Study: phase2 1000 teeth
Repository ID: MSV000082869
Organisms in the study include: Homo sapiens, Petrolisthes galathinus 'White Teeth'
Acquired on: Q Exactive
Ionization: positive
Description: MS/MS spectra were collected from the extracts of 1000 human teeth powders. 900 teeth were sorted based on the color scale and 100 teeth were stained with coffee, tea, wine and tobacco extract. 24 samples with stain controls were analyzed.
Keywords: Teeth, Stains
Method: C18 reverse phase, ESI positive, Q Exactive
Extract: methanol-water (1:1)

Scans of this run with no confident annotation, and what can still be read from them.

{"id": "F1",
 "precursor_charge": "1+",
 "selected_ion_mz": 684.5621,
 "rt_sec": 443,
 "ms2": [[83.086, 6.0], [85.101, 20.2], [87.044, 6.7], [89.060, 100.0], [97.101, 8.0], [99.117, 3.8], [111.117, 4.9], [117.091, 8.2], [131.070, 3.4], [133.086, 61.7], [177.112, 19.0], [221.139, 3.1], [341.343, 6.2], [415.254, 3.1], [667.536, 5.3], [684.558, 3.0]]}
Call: Tentatively CCCCCCCCCCCCCCCCCCOCCOCCOCCOCCOCCOCCOCCOCCOCCO or a related isomer (C36H74O10, [M+NH4]+). Class: Organooxygen compounds. Estimated probability 0.54.
Peak assignments: 684.558: C36H78NO10+ precursor; 667.536: C36H75O10+; 341.343: C22H45O2+; 117.091: C6H13O2+; 111.117: C8H15+; 97.101: C7H13+; 87.044: C4H7O2+; 85.101: C6H13+; 83.086: C6H11+
Possible structures for C36H74O10 [M+NH4]+ (probability): CCCCCCCCCCCCCCCCCCOCCOCCOCCOCCOCCOCCOCCOCCOCCO, p=0.54; not listed, p=0.46

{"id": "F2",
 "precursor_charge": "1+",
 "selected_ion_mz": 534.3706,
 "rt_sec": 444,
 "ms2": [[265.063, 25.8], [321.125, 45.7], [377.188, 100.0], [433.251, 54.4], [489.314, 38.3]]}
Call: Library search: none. Formula candidates: C31H53NO4P+, score 0.29. Neutral losses: C2H7N to 489.314.

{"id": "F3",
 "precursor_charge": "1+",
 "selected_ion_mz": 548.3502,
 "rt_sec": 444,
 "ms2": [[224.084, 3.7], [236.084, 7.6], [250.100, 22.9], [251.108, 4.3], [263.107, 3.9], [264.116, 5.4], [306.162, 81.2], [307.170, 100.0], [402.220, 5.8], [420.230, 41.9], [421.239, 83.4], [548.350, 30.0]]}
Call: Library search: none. Formula candidates: C31H51NO5P+, score 0.23.

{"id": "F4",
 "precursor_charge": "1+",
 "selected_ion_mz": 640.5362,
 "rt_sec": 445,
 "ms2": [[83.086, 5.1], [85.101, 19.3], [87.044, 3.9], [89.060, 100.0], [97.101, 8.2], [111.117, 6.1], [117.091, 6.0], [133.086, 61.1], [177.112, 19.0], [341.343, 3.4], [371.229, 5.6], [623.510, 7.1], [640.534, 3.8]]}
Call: Tentatively CCCCCCCCCCCCCCCCCCOCCOCCOCCOCCOCCOCCOCCOCCO or a related isomer (C34H70O9, [M+NH4]+). Class: Organooxygen compounds. Estimated probability 0.63.
Peak assignments: 640.534: C34H74NO9+ precursor; 623.510: C34H71O9+; 371.229: C16H35O9+; 117.091: C6H13O2+; 111.117: C8H15+; 97.101: C7H13+; 85.101: C6H13+; 83.086: C6H11+
Possible structures for C34H70O9 [M+NH4]+ (probability): CCCCCCCCCCCCCCCCCCOCCOCCOCCOCCOCCOCCOCCOCCO, p=0.63; not listed, p=0.37

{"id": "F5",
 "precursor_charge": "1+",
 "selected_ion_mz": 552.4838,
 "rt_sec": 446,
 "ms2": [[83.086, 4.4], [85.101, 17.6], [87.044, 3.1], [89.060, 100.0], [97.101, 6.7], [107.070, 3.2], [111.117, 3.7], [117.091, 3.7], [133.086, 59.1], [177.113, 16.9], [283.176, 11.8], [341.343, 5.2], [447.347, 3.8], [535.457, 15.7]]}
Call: Tentatively CCCCCCCCCCCCCCCCCCOCCOCCOCCOCCOCCOCCO or a related isomer (C30H62O7, [M+NH4]+). Class: Organooxygen compounds. Estimated probability 0.65.
Peak assignments: 535.457: C30H63O7+; 283.176: C12H27O7+; 97.101: C7H13+; 85.101: C6H13+; 83.086: C6H11+
Possible structures for C30H62O7 [M+NH4]+ (probability): CCCCCCCCCCCCCCCCCCOCCOCCOCCOCCOCCOCCO, p=0.65; not listed, p=0.35

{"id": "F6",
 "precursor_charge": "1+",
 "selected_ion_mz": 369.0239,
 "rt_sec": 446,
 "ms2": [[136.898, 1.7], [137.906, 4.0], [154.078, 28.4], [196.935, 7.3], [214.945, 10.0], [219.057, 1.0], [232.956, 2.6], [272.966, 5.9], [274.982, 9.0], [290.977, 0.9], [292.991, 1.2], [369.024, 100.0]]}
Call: Reads as inorganic or metal-containing ion. Estimated probability 0.80.

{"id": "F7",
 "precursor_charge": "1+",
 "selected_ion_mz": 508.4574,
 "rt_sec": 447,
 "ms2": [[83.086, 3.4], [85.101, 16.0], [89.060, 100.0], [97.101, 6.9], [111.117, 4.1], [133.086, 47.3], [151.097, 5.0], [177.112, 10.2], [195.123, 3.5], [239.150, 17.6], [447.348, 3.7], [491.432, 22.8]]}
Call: Tentatively 2-[2-[2-[2-(2-octadecoxyethoxy)ethoxy]ethoxy]ethoxy]ethanol, CCCCCCCCCCCCCCCCCCOCCOCCOCCOCCOCCO or a related isomer (C28H58O6, [M+NH4]+). Class: Organooxygen compounds. Estimated probability 0.60.
Peak assignments: 491.432: C28H59O6+; 239.150: C10H23O6+; 151.097: C6H15O4+; 111.117: C8H15+; 97.101: C7H13+; 85.101: C6H13+
Possible structures for C28H58O6 [M+NH4]+ (probability): 2-[2-[2-[2-(2-octadecoxyethoxy)ethoxy]ethoxy]ethoxy]ethanol, CCCCCCCCCCCCCCCCCCOCCOCCOCCOCCOCCO, p=0.60; not listed, p=0.40

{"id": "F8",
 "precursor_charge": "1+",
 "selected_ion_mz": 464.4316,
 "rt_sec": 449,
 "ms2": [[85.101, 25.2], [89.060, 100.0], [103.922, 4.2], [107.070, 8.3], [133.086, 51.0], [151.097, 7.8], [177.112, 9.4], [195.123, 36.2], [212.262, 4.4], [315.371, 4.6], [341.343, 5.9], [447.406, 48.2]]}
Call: Tentatively 2-[2-[2-(2-octadecoxyethoxy)ethoxy]ethoxy]ethanol, CCCCCCCCCCCCCCCCCCOCCOCCOCCOCCO or a related isomer (C26H54O5, [M+NH4]+). Class: Organooxygen compounds. Estimated probability 0.69.
Peak assignments: 447.406: C26H55O5+; 195.123: C8H19O5+; 151.097: C6H15O4+; 107.070: C4H11O3+; 85.101: C6H13+
Possible structures for C26H54O5 [M+NH4]+ (probability): 2-[2-[2-(2-octadecoxyethoxy)ethoxy]ethoxy]ethanol, CCCCCCCCCCCCCCCCCCOCCOCCOCCOCCO, p=0.69; not listed, p=0.31

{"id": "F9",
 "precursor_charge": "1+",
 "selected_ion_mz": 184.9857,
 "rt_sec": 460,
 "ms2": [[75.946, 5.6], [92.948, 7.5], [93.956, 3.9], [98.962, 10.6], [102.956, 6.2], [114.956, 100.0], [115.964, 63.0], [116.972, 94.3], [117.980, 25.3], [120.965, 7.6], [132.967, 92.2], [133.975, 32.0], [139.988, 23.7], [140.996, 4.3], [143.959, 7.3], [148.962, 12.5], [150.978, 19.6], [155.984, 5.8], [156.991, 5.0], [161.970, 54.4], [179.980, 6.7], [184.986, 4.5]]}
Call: Reads as inorganic or metal-containing ion. Estimated probability 0.80.

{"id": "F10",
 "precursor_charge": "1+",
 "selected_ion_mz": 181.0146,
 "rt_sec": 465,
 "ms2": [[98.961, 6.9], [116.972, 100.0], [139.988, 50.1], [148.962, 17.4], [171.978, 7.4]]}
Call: Reads as inorganic or metal-containing ion. Estimated probability 0.80.

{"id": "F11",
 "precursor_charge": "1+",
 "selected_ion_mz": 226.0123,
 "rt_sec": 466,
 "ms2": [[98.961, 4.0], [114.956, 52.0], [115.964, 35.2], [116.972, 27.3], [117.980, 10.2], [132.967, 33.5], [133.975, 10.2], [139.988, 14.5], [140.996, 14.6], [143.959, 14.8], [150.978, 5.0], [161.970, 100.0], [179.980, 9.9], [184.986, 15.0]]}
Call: Reads as inorganic or metal-containing ion. Estimated probability 0.80.

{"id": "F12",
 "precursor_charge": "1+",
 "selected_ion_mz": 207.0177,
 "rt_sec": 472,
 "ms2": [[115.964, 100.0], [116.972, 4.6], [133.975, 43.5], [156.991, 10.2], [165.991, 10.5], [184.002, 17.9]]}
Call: Reads as inorganic or metal-containing ion. A better scan would help confirm this. Estimated probability 0.78.

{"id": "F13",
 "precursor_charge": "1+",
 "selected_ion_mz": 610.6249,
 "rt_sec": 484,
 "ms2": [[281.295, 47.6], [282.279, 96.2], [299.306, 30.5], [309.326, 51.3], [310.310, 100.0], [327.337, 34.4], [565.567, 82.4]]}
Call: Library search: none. Formula candidates: C38H80N3O2+, score 0.82. If right, neutral C38H79N3O2, [M+H]+. Under C38H80N3O2+: main product ions: 565.567 C36H73N2O2+, 327.337 C20H43N2O+, 310.310 C20H40NO+, 309.326 C20H41N2+, 299.306 C18H39N2O+, 282.279 C18H36NO+, 281.295 C18H37N2+. Neutral losses: C2H7N to 565.567.

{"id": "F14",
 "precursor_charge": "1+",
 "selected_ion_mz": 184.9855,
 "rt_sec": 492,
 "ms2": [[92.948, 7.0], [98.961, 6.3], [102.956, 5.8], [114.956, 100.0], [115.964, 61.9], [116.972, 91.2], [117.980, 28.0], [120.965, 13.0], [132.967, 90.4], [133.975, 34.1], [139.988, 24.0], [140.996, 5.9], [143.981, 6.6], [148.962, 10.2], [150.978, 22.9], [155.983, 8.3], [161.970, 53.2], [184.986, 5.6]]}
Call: Reads as inorganic or metal-containing ion. Estimated probability 0.80.

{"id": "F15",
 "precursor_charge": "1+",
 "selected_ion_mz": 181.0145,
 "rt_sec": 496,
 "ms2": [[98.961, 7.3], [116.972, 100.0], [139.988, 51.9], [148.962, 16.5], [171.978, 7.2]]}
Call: Reads as inorganic or metal-containing ion. Estimated probability 0.80.
